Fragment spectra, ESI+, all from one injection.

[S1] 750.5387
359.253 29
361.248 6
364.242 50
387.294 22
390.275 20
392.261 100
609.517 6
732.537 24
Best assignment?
Best ion formula, uncertain: C43H77NO7P+. Retention time: 45.3 min.

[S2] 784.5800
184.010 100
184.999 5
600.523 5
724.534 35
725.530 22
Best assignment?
Best ion formula, uncertain: C44H83NO8P+. A better scan would help confirm this. Retention time: 45.4 min.

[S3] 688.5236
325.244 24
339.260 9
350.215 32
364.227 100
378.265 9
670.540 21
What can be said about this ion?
Composition C38H75NO7P+; not identified further. A better scan would help confirm this. Retention time: 45.5 min.

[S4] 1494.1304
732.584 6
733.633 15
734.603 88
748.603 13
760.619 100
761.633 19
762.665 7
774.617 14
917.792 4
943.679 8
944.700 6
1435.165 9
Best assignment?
Best ion formula, uncertain: C80H164N2NaO16P2+. This ion alone may not settle the call. Much of the strong signal is not assigned to this ion. Retention time: 45.6 min.

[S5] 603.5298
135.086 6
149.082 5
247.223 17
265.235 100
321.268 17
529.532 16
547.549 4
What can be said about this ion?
Best ion formula, uncertain: C39H71O4+. A better scan would help confirm this. Much of the strong signal is not assigned to this ion. Retention time: 45.7 min.

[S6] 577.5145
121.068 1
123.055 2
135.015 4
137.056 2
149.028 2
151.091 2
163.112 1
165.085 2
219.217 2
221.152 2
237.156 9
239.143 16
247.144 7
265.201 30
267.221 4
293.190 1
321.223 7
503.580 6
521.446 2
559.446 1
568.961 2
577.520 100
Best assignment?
Composition C37H69O4+; not identified further. A better scan would help confirm this. Retention time: 45.7 min.

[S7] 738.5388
361.274 29 C23H37O3+
378.279 100 C26H36NO+
720.583 16
What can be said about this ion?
Best ion formula, uncertain: C42H77NO7P+. A better scan would help confirm this. Retention time: 45.9 min.

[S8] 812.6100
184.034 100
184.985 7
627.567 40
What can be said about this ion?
Best ion formula, uncertain: C46H87NO8P+. Retention time: 46.0 min.

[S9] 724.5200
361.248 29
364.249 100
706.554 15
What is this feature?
Best ion formula, uncertain: C41H75NO7P+. Likely class: Glycerophospholipids. A better scan would help confirm this. Retention time: 46.2 min.

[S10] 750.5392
184.007 5
359.241 29
361.271 12 C23H37O3+
364.245 75 C21H34NO4+
387.275 33
390.267 45
392.265 100
393.051 4
609.522 10 C41H69O3+ loss of C2H8NO4P
732.548 34
Annotation?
Composition C43H77NO7P+; not identified further. Likely class: Glycerophospholipids. A better scan would help confirm this. Retention time: 46.4 min.

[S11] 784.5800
184.025 100
184.949 5 C2H2O8P+
600.549 5
629.579 10 C40H78NaO3+ loss of C2H6NO5P
724.553 32 C40H80NNaO6P+ loss of C2H4O2
725.537 18 C40H79NaO7P+ loss of C2H5NO
Which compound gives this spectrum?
A weak lead: PC 34:0, C42H84NO8P, [M+Na]+. This ion alone may not settle the call. Retention time: 46.5 min.

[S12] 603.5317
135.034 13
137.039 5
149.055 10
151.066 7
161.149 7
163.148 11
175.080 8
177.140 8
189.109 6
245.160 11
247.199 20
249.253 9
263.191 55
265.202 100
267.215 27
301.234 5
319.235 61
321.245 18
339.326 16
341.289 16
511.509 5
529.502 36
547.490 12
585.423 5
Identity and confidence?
Best ion formula, uncertain: C39H71O4+. A better scan would help confirm this. Retention time: 46.8 min.

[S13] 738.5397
361.247 29 C19H38O4P+
378.250 100
720.542 14
Identity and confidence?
Best ion formula, uncertain: C42H77NO7P+. A better scan would help confirm this. Retention time: 46.9 min.

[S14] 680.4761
535.570 8
557.553 5
567.437 4
568.376 11
623.400 21
624.424 100 C39H61O4P+•
662.485 8
663.536 14
Identity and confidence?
Best ion formula, uncertain: C42H67NO4P+. This ion alone may not settle the call. Retention time: 47.0 min.

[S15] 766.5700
184.025 30
625.568 99
707.521 100 C41H74NO6P+•
723.525 8 C42H76O7P+ loss of C2H5N
What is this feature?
Best ion formula, uncertain: C44H81NO7P+. A better scan would help confirm this. Retention time: 47.2 min.

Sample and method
Organism: Homo sapiens
Acquired on: LTQ Orbitrap Velos
Preparation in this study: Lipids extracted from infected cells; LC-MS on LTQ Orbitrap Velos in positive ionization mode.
This injection: strain: 2B4; time: 36 h post-infection; material: cells; treatment: mock infection; dose: MOI 5; method: lipidomics, positive ionization, LTQ Orbitrap Velos
Study: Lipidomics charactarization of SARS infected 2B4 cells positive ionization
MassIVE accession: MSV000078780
